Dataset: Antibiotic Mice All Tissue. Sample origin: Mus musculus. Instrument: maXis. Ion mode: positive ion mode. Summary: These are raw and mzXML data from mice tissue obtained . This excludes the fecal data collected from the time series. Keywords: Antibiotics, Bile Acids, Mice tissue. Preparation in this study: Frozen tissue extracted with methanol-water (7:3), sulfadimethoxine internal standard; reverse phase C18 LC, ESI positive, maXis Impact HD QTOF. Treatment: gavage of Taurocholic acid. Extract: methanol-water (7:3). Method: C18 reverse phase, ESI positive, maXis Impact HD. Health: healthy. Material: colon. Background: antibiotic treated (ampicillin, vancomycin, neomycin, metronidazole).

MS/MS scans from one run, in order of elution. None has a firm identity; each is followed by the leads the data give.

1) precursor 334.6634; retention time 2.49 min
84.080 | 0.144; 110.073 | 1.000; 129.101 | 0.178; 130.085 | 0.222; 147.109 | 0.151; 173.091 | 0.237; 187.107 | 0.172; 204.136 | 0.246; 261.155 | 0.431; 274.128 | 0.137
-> Fragments with one fitting formula: 84.080 C5H10N+.

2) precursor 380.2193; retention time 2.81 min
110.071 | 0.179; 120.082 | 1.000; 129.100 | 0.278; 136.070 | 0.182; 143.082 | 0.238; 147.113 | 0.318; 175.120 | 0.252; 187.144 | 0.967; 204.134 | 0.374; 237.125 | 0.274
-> Fragments with one fitting formula: 147.113 C6H15N2O2+, 110.071 C5H8N3+. Possible markers: 110.071 (histidine immonium).

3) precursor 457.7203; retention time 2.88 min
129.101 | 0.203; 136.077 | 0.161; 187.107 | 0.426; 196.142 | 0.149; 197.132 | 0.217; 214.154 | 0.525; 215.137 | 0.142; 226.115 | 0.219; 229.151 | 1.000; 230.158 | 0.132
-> Not annotated.

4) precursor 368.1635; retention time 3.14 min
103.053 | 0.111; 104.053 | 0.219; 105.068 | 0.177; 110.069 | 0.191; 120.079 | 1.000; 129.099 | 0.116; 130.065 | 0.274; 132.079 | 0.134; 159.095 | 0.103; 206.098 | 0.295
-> Tentative composition C17H26N3O4S+.

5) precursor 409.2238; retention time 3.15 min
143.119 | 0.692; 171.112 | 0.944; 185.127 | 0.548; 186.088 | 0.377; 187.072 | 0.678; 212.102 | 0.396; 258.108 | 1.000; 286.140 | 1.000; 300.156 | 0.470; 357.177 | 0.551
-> Fragments with one fitting formula: 171.112 C8H15N2O2+.

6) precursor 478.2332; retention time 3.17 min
84.045 | 0.134; 136.078 | 0.132; 150.058 | 0.343 C5H12NO2S+; 167.081 | 0.459 C8H11N2O2+; 173.128 | 1.000 C8H17N2O2+; 175.117 | 0.175; 201.121 | 0.197; 213.084 | 0.298; 260.103 | 0.601; 261.090 | 0.290
-> Composition C19H36N5O7S+; not identified further. A better scan would help confirm this.

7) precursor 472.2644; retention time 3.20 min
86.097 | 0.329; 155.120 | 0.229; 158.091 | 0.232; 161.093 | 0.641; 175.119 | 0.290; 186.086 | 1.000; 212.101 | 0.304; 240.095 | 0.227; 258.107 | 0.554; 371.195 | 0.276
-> Fragments with one fitting formula: 158.091 C6H12N3O2+.

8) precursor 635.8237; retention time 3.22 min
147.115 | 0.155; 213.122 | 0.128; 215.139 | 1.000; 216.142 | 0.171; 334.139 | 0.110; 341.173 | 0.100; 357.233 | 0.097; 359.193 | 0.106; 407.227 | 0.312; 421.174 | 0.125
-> Unassigned.
